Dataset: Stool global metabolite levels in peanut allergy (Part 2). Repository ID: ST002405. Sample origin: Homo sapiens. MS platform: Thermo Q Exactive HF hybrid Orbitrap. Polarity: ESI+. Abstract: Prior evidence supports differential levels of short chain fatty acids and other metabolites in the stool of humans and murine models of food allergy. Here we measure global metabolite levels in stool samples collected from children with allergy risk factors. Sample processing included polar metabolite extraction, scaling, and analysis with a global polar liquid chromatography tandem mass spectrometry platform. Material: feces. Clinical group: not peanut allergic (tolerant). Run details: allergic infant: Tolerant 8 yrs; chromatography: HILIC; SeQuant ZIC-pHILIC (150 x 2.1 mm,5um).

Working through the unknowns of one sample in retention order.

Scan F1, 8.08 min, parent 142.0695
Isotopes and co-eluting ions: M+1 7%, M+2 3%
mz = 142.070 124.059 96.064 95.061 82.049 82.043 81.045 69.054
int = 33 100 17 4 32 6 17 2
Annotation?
The ion is C6H9N2O2+. What was isolated is the M+1 isotope of that ion.

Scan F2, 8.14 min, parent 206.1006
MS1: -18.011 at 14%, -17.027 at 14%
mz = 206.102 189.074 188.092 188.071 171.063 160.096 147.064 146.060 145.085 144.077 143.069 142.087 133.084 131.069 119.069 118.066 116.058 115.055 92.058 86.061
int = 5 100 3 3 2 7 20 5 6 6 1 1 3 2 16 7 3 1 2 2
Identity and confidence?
Reads as magnesium adduct ion (MgC8H17NO2Na+). Estimated probability 0.74.

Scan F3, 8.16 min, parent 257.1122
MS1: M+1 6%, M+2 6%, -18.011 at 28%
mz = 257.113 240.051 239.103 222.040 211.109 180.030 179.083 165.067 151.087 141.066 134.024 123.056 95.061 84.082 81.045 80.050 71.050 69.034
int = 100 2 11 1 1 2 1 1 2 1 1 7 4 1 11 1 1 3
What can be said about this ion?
Ion formula probably C11H17N2O5+. Estimated probability 0.75.
Annotated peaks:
- 257.113 precursor
- 239.103 C11H15N2O4+
- 211.109 C10H15N2O3+
- 180.030 C8H6NO4+
- 179.083 C9H11N2O2+
- 165.067 C8H9N2O2+
- 151.087 C8H11N2O+
- 141.066 C6H9N2O2+
- 134.024 C7H4NO2+
- 123.056 C6H7N2O+
- 95.061 C5H7N2+
- 84.082 C5H10N+
- 81.045 C4H5N2+
- 80.050 C5H6N+
- 71.050 C4H7O+
- 69.034 C4H5O+

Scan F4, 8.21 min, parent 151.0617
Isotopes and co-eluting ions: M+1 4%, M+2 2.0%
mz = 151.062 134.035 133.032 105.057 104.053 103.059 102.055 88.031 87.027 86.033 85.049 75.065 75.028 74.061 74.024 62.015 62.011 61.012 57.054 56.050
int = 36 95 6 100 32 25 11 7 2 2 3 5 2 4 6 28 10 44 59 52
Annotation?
The ion is C5H12NO2S+. What was isolated is the M+1 isotope of that ion.

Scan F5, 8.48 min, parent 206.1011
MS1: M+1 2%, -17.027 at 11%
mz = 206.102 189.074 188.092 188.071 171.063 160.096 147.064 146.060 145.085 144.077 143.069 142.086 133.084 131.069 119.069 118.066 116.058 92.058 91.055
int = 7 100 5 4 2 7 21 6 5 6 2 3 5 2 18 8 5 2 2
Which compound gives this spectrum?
Reads as magnesium adduct ion (MgC8H17NO2Na+). Estimated probability 0.74.

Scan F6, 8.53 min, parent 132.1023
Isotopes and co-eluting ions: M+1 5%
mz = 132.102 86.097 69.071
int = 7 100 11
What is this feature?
Tentatively Isoleucine, CCC(C)C(N)C(=O)O or a related isomer (C6H13NO2, [M+H]+). Class: Carboxylic acids and derivatives. Estimated probability 0.53.
Structure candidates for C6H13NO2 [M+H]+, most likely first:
- Isoleucine, CCC(C)C(N)C(=O)O, p=26%
- Leucine, CC(C)CC(N)C(=O)O, p=9%
- Norleucine, CCCCC(N)C(=O)O, p=3%
- other, p=62%
Annotated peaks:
- 132.102 precursor
- 86.097 C5H12N+
- 69.071 C5H9+

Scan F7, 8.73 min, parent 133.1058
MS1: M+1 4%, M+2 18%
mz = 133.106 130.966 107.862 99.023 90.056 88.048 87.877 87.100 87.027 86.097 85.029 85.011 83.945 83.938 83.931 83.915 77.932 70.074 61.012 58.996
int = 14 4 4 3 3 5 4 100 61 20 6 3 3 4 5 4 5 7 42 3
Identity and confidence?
Ion formula probably C6H14NO2+. What was isolated is the M+1 isotope of that ion.

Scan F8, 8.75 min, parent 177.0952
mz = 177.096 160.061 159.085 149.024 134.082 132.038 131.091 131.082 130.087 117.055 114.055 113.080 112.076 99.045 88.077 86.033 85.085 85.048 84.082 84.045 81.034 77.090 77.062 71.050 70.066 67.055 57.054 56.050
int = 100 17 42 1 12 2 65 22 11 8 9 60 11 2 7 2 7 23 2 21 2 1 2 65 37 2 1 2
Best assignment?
The ion is C7H14NO4+. What was isolated is the M+1 isotope of that ion. The spectrum may be mixed.

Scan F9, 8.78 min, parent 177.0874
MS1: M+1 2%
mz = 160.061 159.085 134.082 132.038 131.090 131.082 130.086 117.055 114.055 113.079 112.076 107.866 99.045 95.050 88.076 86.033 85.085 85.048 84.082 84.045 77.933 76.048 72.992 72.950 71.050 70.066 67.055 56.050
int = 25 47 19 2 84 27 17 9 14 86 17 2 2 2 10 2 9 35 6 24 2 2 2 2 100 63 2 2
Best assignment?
Losses from the precursor: NH3 to 160.061, HNCO to 134.082, CH2O2 to 131.082. Low-mass fragments fit 134.082 C5H12NO3+, 131.082 C5H11N2O2+, 117.055 C5H9O3+, 114.055 C5H8NO2+, 88.076 C4H10NO+, 84.045 C4H6NO+, 71.050 C4H7O+, 70.066 C4H8N+.

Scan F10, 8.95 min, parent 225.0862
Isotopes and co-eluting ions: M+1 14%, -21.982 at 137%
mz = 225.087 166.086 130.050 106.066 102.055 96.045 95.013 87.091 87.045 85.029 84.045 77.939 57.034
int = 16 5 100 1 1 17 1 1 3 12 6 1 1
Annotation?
Ion formula probably C8H14N2NaO4+. Another ion of the same compound would help confirm this. Estimated probability 0.54.
Annotated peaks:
- 225.087 precursor
- 130.050 C5H8NO3+
- 96.045 C5H6NO+
- 85.029 C4H5O2+
- 84.045 C4H6NO+

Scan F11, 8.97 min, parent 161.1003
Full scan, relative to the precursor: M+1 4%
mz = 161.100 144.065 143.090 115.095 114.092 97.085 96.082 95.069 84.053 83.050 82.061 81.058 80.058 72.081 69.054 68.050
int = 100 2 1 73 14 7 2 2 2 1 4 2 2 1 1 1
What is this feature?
The ion is C7H14NO3+. What was isolated is the M+1 isotope of that ion.

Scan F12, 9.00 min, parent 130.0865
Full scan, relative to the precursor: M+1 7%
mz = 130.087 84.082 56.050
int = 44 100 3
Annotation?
The ion is C6H12NO2+. Possibly formed in the source. Estimated probability 1.00.
Annotated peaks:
- 130.087 precursor
- 84.082 C5H10N+

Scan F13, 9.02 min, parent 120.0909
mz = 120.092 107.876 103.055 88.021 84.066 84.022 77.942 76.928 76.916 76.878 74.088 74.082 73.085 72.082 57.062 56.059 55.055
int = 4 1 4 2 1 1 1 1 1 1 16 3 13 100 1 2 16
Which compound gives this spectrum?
Low-mass fragments fit 72.082 C4H10N+, 55.055 C4H7+.

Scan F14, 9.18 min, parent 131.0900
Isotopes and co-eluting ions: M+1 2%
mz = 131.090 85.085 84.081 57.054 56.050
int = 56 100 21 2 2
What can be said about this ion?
The ion is C6H12NO2+. What was isolated is the M+1 isotope of that ion.

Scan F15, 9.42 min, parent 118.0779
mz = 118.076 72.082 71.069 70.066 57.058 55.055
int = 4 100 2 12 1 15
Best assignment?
Low-mass fragments fit 55.055 C4H7+. The spectrum may be mixed.

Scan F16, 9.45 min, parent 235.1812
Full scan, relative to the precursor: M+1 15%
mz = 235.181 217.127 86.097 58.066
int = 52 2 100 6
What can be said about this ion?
Ion C14H23N2O+, likely [M+H]+ of C14H22N2O; structure open. Estimated probability 0.72.
Annotated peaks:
- 235.181 precursor
- 86.097 C5H12N+
- 58.066 C3H8N+

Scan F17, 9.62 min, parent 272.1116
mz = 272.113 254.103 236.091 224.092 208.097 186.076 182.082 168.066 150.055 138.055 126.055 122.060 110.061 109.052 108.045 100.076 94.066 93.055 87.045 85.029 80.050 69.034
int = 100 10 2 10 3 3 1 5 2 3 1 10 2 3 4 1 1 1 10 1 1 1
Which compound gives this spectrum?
Ion formula probably C12H18NO6+. Estimated probability 0.71. The spectrum may be mixed.
Annotated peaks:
- 272.113 precursor
- 254.103 C12H16NO5+
- 236.091 C12H14NO4+
- 224.092 C11H14NO4+
- 208.097 C11H14NO3+
- 186.076 C8H12NO4+
- 182.082 C9H12NO3+
- 168.066 C8H10NO3+
- 150.055 C8H8NO2+
- 138.055 C7H8NO2+
- 126.055 C6H8NO2+
- 122.060 C7H8NO+
- 110.061 C6H8NO+
- 109.052 C6H7NO+•
- 108.045 C6H6NO+
- 100.076 C5H10NO+
- 94.066 C6H8N+
- 93.055 C3H9O3+
- 87.045 C4H7O2+
- 85.029 C4H5O2+
- 80.050 C5H6N+
- 69.034 C4H5O+

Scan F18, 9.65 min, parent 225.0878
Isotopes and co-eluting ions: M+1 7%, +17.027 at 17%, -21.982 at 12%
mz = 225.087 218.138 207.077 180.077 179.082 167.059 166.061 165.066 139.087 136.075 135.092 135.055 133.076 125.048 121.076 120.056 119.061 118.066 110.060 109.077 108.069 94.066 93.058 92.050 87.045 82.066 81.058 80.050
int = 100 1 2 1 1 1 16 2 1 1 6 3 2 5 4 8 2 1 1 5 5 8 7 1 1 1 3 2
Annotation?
Losses from the precursor: H2O to 207.077, C2H4O2 to 165.066. Low-mass fragments fit 135.092 C8H11N2+, 121.076 C7H9N2+, 119.061 C7H7N2+, 109.077 C6H9N2+, 94.066 C6H8N+, 80.050 C5H6N+.

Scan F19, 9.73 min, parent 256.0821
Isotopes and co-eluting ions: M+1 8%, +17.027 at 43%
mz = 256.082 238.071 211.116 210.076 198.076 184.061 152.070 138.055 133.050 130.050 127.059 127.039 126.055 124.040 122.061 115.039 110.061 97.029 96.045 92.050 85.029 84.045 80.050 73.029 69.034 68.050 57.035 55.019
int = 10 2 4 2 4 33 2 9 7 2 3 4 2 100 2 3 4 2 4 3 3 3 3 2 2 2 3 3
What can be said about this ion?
[M]+ of C11H14NO6, probably ribosylnicotinic acid, O=C([O-])c1ccc[n+](C2OC(CO)C(O)C2O)c1. Class: Organooxygen compounds. Estimated probability 0.79.
Structure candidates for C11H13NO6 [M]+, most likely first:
- ribosylnicotinic acid, O=C([O-])c1ccc[n+](C2OC(CO)C(O)C2O)c1, p=79%
- other, p=21%
Annotated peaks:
- 256.082 precursor
- 184.061 C8H10NO4+
- 138.055 C7H8NO2+
- 133.050 C5H9O4+
- 127.039 C6H7O3+
- 124.040 C6H6NO2+
